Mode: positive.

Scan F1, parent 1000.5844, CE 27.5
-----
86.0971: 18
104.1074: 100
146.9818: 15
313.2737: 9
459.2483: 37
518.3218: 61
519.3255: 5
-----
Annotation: Low-mass fragments fit 104.1074 C5H14NO+, 86.0971 C5H12N+. Commonly read as 104.1074 (choline), 86.0971 (leucine or isoleucine immonium), though other structures fit.

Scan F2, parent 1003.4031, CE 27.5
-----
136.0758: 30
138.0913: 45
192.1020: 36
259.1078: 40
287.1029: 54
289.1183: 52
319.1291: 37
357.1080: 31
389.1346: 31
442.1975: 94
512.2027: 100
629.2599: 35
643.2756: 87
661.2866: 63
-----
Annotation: Low-mass fragments fit 138.0913 C8H12NO+, 136.0758 C8H10NO+. Commonly read as 136.0758 (tyrosine immonium), though other structures fit.

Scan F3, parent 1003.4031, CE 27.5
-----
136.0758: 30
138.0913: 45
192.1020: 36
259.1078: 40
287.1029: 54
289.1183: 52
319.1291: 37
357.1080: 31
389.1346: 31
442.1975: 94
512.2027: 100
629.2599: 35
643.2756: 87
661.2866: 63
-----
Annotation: Low-mass fragments fit 138.0913 C8H12NO+, 136.0758 C8H10NO+. Commonly read as 136.0758 (tyrosine immonium), though other structures fit.

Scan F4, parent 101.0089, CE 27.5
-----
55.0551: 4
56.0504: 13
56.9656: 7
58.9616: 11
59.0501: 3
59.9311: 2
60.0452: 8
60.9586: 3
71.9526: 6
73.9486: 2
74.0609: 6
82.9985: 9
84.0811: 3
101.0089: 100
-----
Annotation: Neutral losses: H2O to 82.9985, C3H6 to 58.9616.

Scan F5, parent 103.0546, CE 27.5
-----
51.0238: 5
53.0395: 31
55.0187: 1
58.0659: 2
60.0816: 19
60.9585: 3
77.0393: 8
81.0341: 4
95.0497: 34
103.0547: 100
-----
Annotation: Ion formula probably C8H7+. This spectrum alone may not be enough to confirm it.

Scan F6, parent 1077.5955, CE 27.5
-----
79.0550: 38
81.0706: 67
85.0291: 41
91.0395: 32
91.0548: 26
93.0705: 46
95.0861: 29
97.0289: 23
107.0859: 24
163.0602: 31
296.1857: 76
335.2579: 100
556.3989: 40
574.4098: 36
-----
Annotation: Low-mass fragments fit 163.0602 C6H11O5+, 107.0859 C8H11+, 97.0289 C5H5O2+, 95.0861 C7H11+, 93.0705 C7H9+, 91.0548 C7H7+, 91.0395 C3H7O3+, 85.0291 C4H5O2+. Commonly read as 163.0602 (hexose oxonium), 91.0548 (benzyl or tropylium), though other structures fit.

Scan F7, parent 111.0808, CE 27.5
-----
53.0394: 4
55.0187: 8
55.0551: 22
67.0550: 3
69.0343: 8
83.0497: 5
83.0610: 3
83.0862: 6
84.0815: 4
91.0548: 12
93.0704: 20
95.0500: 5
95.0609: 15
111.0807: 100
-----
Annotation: Neutral losses: H2O to 93.0704, CO to 83.0862, C3H6 to 69.0343, C4H8 to 55.0187. Low-mass fragments fit 95.0609 C5H7N2+, 93.0704 C7H9+, 83.0862 C6H11+, 83.0610 C4H7N2+, 83.0497 C5H7O+.

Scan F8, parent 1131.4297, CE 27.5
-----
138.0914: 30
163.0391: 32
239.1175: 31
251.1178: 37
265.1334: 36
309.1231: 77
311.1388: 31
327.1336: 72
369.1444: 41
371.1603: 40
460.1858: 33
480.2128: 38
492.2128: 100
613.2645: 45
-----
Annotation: Low-mass fragments fit 138.0914 C8H12NO+.
